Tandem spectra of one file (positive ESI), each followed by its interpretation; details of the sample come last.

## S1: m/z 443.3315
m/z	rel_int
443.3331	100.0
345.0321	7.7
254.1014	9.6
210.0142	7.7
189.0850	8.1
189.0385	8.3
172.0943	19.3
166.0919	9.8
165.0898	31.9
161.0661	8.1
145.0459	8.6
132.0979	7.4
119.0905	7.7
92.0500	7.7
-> Fragments with one fitting formula: 92.0500 C6H6N+. Elutes at 7.8 min.

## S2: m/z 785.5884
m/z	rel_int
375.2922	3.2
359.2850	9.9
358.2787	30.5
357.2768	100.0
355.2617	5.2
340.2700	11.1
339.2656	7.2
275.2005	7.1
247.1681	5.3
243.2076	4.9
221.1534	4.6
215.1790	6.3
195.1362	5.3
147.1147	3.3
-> Tentatively ChenoDeoxyCholic acid, CC(CCC(=O)O)C1CCC2C3C(O)CC4CC(O)CCC4(C)C3CCC12C or a related isomer (C24H40O4, [2M+H]+). Likely class: Steroids and steroid derivatives. This ion alone may not settle the call. Elutes at 6.1 min.
Peak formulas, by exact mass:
215.1790 = C16H23+
221.1534 = C14H21O2+
247.1681 = C16H23O2+
275.2005 = C18H27O2+
339.2656 = C24H35O+
355.2617 = C24H35O2+
357.2768 = C24H37O2+

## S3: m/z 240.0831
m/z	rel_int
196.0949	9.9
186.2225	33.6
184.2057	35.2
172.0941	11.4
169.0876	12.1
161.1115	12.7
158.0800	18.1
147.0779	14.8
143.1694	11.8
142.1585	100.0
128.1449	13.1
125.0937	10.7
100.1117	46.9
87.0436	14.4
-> Fragments with one fitting formula: 100.1117 C6H14N+, 87.0436 C4H7O2+. Elutes at 10.8 min.

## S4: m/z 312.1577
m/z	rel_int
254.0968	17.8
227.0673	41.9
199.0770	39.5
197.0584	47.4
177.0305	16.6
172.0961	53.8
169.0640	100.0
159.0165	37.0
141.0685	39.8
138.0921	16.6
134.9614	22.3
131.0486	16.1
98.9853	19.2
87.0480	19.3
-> Tentatively Piperettine, O=C(C=CC=CC=Cc1ccc2c(c1)OCO2)N1CCCCC1 (C19H21NO3, [M+H]+). Elutes at 6.1 min.
Peak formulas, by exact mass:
131.0486 = C9H7O+
138.0921 = C8H12NO+
141.0685 = C11H9+
169.0640 = C12H9O+
172.0961 = C8H14NO3+
197.0584 = C13H9O2+
199.0770 = C13H11O2+
Possible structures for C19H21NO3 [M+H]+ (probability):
Piperettine, O=C(C=CC=CC=Cc1ccc2c(c1)OCO2)N1CCCCC1, p=0.54
not listed, p=0.46

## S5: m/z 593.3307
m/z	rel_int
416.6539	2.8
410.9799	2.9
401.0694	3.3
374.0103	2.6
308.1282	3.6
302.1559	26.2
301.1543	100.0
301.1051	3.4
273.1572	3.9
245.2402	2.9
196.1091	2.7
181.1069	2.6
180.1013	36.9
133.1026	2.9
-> Tentatively Urobilinogen, CCC1=C(C)C(Cc2[nH]c(Cc3[nH]c(CC4NC(=O)C(C)=C4CC)c(C)c3CCC(=O)O)c(CCC(=O)O)c2C)NC1=O (C33H44N4O6, [M+H]+). Elutes at 6.7 min.
Peak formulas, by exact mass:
180.1013 = C10H14NO2+
301.1543 = C17H21N2O3+
Possible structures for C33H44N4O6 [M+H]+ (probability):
Urobilinogen, CCC1=C(C)C(Cc2[nH]c(Cc3[nH]c(CC4NC(=O)C(C)=C4CC)c(C)c3CCC(=O)O)c(CCC(=O)O)c2C)NC1=O, p=0.57
not listed, p=0.43

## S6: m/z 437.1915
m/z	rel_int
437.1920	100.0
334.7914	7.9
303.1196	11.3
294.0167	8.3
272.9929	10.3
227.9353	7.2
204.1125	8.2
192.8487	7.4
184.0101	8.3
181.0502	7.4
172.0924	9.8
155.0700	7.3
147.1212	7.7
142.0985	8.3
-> Tentative composition C24H30NaO6+. This scan alone may not settle the call. Elutes at 5.8 min.

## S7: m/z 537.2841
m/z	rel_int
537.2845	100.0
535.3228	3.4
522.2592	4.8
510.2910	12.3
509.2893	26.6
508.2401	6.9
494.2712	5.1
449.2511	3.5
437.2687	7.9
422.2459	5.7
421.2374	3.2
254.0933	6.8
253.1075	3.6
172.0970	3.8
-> Losses from the precursor: CO to 509.2893. Elutes at 8.0 min.

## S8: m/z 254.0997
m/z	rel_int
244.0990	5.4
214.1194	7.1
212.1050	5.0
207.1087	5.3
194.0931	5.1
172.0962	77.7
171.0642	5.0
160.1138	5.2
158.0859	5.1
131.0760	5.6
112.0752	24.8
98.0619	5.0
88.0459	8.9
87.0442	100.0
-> Likely formula C10H17NO5 ([M+Na]+, ion C10H17NNaO5+). Likely class: Carboxylic acids and derivatives. Elutes at 10.7 min.
Peak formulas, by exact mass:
87.0442 = C4H7O2+
112.0752 = C6H10NO+
Possible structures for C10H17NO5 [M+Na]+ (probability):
2-[acetyl(2-acetyloxyethyl)amino]ethyl acetate, CC(=O)OCCN(CCOC(C)=O)C(C)=O, p=0.30
not listed, p=0.70

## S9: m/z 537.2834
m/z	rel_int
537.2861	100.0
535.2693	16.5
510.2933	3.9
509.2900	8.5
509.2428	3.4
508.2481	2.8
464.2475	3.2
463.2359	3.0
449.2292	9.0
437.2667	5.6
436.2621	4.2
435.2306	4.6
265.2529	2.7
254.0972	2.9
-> Losses from the precursor: CO to 509.2900. Elutes at 8.6 min.

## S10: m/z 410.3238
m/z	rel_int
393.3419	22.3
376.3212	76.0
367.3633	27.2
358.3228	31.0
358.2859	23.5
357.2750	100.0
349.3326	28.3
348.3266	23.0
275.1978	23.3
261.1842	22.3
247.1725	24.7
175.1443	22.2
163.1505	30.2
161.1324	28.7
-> The ion is C24H44NO4+. This scan alone may not settle the call. Much of the strong signal is not assigned to this ion. Elutes at 6.1 min.

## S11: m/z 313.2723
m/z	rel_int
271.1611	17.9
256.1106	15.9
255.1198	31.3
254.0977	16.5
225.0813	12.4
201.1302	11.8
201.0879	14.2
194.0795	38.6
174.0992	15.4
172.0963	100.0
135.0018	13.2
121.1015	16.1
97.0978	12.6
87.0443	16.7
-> Fragments with one fitting formula: 87.0443 C4H7O2+. Elutes at 8.4 min.

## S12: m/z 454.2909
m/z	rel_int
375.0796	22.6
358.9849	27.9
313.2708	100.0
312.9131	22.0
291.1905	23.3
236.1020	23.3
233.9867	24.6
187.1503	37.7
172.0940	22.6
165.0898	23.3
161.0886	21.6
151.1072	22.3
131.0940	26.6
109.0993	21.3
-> The ion is C21H45NO7P+. This scan alone may not settle the call. Elutes at 6.5 min.

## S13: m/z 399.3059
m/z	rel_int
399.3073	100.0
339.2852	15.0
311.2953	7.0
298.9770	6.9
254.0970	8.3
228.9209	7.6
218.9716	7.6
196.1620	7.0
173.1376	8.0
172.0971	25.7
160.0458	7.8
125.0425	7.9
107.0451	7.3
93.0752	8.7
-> Losses from the precursor: C2H4O2 to 339.2852. Elutes at 7.8 min.

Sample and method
Sample origin: Homo sapiens
Acquired on: maXis (Bruker Daltonics maXis series)
Preparation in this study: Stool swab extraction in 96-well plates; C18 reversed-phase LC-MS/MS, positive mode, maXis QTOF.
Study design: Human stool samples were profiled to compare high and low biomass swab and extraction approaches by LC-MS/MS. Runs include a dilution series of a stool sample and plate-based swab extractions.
Material: human stool
Dose: dilution factor 100
Data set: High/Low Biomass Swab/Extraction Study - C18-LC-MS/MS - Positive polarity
Tags: HighBiomass, LowBiomass
MassIVE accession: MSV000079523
